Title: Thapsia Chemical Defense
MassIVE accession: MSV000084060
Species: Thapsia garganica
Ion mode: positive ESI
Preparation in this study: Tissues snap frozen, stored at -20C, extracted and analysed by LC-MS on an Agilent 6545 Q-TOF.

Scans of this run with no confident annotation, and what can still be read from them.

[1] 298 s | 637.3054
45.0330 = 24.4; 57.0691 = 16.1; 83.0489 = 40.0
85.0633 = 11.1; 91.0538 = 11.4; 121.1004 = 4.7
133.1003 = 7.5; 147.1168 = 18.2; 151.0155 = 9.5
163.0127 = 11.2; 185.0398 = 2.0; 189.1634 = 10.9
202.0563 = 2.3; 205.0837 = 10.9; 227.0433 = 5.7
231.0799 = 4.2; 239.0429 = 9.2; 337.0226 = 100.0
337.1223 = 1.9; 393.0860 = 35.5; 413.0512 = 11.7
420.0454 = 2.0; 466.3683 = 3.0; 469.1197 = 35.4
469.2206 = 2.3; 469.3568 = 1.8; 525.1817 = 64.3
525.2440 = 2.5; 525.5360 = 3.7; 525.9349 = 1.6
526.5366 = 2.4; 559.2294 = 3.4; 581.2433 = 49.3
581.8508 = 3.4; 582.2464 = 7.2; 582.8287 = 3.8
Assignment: Tentatively CC(C)(C)c1ccc(OP2(=O)OCC3(CO2)COP(=O)(Oc2ccc(C(C)(C)C)cc2C(C)(C)C)OC3)c(C(C)(C)C)c1 (C33H50O8P2, [M+H]+). Estimated probability 0.61.
Annotated peaks: 581.2433 C29H43O8P2+ | 525.1817 C25H35O8P2+ | 469.1197 C21H27O8P2+ | 413.0512 C17H19O8P2+ | 393.0860 C15H23O8P2+ | 337.0226 C11H15O8P2+ | 239.0429 C4H17O7P2+ | 231.0799 C17H11O+ | 189.1634 C14H21+ | 151.0155 C4H8O4P+ | 147.1168 C11H15+ | 133.1003 C10H13+ | 121.1004 C9H13+ | 91.0538 C7H7+ | 83.0489 C5H7O+ | 57.0691 C4H9+ | 45.0330 C2H5O+
Possible structures for C33H50O8P2 [M+H]+ (probability): CC(C)(C)c1ccc(OP2(=O)OCC3(CO2)COP(=O)(Oc2ccc(C(C)(C)C)cc2C(C)(C)C)OC3)c(C(C)(C)C)c1 (61%) | not listed (39%)

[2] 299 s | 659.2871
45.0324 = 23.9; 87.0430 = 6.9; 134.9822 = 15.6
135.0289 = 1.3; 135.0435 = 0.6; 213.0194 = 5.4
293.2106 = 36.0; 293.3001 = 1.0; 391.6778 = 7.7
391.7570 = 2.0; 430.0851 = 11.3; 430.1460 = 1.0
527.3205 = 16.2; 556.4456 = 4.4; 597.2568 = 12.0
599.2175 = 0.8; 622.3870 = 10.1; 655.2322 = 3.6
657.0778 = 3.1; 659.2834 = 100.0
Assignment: Low-mass fragments fit 87.0430 C4H7O2+, 45.0324 C2H5O+.

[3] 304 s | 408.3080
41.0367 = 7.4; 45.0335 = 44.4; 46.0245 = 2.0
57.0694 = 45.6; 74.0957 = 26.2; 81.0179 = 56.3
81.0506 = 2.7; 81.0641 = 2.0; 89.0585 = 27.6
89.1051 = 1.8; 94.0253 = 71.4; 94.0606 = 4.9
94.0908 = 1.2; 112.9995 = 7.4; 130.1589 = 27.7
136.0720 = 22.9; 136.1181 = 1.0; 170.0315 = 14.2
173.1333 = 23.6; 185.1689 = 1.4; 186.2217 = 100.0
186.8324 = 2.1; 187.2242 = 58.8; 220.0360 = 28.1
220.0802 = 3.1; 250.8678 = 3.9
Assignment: Low-mass fragments fit 173.1333 C13H17+, 130.1589 C8H20N+, 89.0585 C4H9O2+, 74.0957 C4H12N+, 57.0694 C4H9+, 45.0335 C2H5O+. Commonly read as 89.0585 (polyethylene glycol unit), though other structures fit.

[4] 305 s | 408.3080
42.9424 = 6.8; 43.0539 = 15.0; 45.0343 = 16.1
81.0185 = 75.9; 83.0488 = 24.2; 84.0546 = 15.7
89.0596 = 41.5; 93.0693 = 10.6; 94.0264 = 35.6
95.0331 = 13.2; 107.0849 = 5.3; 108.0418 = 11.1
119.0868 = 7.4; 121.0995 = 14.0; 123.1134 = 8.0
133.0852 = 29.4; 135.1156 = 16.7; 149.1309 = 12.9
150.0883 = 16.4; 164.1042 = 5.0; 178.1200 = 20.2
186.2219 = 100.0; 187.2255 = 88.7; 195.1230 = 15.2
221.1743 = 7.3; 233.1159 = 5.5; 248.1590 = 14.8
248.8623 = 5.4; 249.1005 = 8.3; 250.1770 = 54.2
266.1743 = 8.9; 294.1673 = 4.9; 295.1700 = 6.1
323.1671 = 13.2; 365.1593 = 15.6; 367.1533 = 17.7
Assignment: Tentative composition C24H42NO4+. The call may need more than this one scan. Estimated probability 0.54.
Annotated peaks: 294.1673 C16H24NO4+ | 266.1743 C15H24NO3+ | 221.1743 C11H25O4+ | 186.2219 C12H28N+ | 135.1156 C10H15+ | 107.0849 C8H11+ | 95.0331 C2H7O4+ | 93.0693 C7H9+ | 83.0488 C5H7O+ | 81.0185 CH5O4+ | 45.0343 C2H5O+ | 43.0539 C3H7+

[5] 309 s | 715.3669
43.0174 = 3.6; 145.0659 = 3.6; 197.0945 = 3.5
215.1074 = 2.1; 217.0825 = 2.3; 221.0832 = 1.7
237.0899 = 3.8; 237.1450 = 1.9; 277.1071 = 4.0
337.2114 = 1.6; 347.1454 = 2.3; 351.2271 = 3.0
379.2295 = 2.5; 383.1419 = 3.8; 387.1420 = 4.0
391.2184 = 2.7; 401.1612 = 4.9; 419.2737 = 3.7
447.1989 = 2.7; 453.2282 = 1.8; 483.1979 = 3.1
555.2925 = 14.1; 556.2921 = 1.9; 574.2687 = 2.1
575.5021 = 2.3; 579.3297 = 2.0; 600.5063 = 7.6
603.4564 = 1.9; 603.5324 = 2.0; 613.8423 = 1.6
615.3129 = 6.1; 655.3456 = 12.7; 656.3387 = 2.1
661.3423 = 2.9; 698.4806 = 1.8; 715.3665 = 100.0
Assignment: Tentative composition C37H56NaO12+. Estimated probability 0.81.
Annotated peaks: 715.3665 C37H56NaO12+ (precursor) | 483.1979 C25H32NaO8+ | 419.2737 C23H40NaO5+ | 401.1612 C22H25O7+ | 379.2295 C18H35O8+ | 351.2271 C22H32NaO2+ | 347.1454 C17H24NaO6+ | 337.2114 C21H30NaO2+ | 277.1071 C15H17O5+ | 237.1450 C12H22NaO3+ | 217.0825 C11H14NaO3+ | 215.1074 C14H15O2+ | 43.0174 C2H3O+

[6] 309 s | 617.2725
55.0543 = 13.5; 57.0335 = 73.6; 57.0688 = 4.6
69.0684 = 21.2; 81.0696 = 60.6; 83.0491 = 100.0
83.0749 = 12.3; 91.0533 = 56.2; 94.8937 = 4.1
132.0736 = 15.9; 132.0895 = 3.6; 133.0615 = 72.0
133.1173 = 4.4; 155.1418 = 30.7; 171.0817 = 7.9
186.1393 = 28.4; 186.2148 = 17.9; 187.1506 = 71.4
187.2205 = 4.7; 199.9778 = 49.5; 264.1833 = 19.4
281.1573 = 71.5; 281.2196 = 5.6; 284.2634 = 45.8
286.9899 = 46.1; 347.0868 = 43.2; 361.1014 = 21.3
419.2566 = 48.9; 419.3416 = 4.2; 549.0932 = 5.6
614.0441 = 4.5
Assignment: Low-mass fragments fit 81.0696 C6H9+, 57.0335 C3H5O+, 55.0543 C4H7+.

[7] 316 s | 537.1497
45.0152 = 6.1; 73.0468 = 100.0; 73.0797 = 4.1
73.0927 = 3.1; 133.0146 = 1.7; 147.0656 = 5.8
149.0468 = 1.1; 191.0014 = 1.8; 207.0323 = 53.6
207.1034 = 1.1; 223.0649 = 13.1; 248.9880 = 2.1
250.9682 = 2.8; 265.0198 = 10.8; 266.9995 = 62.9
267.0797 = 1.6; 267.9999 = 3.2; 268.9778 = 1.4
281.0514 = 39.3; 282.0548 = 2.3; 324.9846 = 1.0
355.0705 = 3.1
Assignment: Likely siloxane background ion. Estimated probability 0.95.

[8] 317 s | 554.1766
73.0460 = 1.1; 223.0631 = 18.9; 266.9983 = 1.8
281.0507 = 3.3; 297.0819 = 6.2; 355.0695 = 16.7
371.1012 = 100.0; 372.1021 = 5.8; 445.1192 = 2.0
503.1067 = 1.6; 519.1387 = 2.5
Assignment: Likely siloxane background ion. Estimated probability 0.95.
